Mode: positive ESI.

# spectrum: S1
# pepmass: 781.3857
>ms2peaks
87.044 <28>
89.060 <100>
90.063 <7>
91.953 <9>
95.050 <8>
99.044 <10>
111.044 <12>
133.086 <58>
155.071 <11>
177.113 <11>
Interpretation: Reads as multiply charged ion. Another ion of the same compound would help confirm this. Retention 1.4 min. Collision energy 27.5.

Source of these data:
Organism: Mus musculus
Instrument: Thermo Q Exactive Orbitrap
Run details: medium: linoleic acid-enriched diet; material: blood plasma; treatment: vehicle; chromatography: Reversed phase; Thermo Acclaim C30 (150 x 2.1mm,3um); sample source: Plasma
Project: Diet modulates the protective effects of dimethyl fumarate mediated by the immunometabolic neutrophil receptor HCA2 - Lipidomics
